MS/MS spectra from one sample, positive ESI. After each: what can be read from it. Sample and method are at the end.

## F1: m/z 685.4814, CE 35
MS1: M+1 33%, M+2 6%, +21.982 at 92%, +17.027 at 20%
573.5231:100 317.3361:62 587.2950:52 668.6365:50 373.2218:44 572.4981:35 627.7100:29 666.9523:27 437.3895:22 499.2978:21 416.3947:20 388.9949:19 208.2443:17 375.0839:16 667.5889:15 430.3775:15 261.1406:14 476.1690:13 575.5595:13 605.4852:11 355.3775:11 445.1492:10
Best ion formula, uncertain: C38H70O8P+. A better scan would help confirm this. Much of the strong signal is not assigned to this ion. It comes off at 2472 s.

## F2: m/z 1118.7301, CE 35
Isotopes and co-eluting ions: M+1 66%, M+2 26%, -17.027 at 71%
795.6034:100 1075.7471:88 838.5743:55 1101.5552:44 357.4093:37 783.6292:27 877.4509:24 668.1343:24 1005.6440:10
Best ion formula, uncertain: C60H96N9O11+. Another ion of the same compound would help confirm this. (p = 0.67). It comes off at 2472 s.
Peaks:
  877.4509 C44H61N8O11+

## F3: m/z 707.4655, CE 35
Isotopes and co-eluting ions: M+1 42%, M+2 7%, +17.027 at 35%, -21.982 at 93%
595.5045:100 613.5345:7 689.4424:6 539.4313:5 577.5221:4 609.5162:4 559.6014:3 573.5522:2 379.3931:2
Best ion formula, uncertain: C38H69NaO8P+. Another ion of the same compound would help confirm this. Much of the strong signal is not assigned to this ion. It comes off at 2473 s.

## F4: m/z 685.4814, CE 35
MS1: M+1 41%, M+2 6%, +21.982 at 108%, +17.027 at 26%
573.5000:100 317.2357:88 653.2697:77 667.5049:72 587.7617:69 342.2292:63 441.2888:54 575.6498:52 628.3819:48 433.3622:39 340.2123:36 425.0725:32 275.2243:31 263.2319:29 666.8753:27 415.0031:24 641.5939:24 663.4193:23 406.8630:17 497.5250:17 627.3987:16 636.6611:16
Best ion formula, uncertain: C38H70O8P+. A better scan would help confirm this. Much of the strong signal is not assigned to this ion. It comes off at 2474 s.

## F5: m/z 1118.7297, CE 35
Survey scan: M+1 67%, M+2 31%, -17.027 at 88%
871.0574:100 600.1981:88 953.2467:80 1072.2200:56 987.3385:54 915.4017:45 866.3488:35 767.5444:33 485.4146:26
Best ion formula, uncertain: C60H96N9O11+. Another ion of the same compound would help confirm this. Much of the strong signal is not assigned to this ion. It comes off at 2474 s.

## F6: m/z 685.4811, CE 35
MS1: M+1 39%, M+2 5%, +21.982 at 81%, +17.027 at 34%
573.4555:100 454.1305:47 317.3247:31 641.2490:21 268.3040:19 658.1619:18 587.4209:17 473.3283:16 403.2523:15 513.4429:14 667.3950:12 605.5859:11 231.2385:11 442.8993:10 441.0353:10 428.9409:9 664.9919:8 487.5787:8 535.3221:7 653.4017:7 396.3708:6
Best ion formula, uncertain: C38H70O8P+. A better scan would help confirm this. Much of the strong signal is not assigned to this ion. It comes off at 2475 s.

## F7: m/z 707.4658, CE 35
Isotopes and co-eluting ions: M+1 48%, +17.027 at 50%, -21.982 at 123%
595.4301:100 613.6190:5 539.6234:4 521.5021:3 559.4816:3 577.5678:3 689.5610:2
Tentatively the lipid PA 35:3 (C38H69O8P, [M+Na]+). Another ion of the same compound would help confirm this. (p = 0.55). It comes off at 2476 s.

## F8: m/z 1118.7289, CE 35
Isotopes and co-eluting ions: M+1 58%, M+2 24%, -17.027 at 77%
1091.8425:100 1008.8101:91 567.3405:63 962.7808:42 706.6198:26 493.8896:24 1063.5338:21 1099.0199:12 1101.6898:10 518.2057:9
Best ion formula, uncertain: C60H96N9O11+. Another ion of the same compound would help confirm this. Much of the strong signal is not assigned to this ion. It comes off at 2476 s.

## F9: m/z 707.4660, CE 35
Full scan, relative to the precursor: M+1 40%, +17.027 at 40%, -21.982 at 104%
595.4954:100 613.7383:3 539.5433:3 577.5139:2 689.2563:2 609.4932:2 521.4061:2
Best ion formula, uncertain: C38H69NaO8P+. Another ion of the same compound would help confirm this. It comes off at 2477 s.

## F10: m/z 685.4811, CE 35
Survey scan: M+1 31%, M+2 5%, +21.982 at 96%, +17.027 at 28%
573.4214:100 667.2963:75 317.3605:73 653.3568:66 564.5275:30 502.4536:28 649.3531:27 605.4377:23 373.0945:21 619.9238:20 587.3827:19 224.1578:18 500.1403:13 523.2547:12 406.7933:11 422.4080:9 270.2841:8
Best ion formula, uncertain: C38H70O8P+. A better scan would help confirm this. Much of the strong signal is not assigned to this ion. It comes off at 2478 s.

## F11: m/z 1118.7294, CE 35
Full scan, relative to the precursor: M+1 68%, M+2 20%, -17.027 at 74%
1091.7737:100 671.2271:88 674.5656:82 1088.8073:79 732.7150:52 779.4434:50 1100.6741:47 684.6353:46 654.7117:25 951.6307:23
Best ion formula, uncertain: C60H96N9O11+. Another ion of the same compound would help confirm this. It comes off at 2478 s.

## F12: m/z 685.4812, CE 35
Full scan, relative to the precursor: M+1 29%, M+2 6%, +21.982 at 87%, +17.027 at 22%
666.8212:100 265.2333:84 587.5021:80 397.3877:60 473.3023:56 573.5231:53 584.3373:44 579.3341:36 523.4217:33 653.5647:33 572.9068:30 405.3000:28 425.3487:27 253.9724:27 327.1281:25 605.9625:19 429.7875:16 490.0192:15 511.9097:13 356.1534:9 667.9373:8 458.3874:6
Best ion formula, uncertain: C38H70O8P+. Much of the strong signal is not assigned to this ion. It comes off at 2479 s.

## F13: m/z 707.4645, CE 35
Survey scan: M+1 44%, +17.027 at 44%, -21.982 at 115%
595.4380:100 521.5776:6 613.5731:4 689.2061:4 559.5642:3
Tentatively the lipid PA 35:3 (C38H69O8P, [M+Na]+). Another ion of the same compound would help confirm this. (p = 0.55). It comes off at 2480 s.

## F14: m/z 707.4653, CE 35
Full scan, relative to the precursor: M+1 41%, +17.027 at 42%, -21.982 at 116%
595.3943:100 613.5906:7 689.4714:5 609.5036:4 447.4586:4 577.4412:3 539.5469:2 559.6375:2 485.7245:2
Best ion formula, uncertain: C38H69NaO8P+. Another ion of the same compound would help confirm this. It comes off at 2481 s.

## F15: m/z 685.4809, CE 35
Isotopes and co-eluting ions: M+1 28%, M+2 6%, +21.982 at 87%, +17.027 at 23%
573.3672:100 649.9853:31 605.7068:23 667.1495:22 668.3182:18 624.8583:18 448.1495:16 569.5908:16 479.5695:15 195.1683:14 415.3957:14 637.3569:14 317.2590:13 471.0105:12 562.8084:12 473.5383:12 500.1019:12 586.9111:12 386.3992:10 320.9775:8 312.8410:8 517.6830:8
Best ion formula, uncertain: C38H70O8P+. A better scan would help confirm this. Much of the strong signal is not assigned to this ion. It comes off at 2481 s.

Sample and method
Organism listed for the study: Brassica oleracea var. capitata
Instrument: LTQ-FT (Thermo Fisher Scientific)
This injection: tissue: leaf; organism: Brassica oleracea var. capitata; cultivar: Hatukoi
Dataset: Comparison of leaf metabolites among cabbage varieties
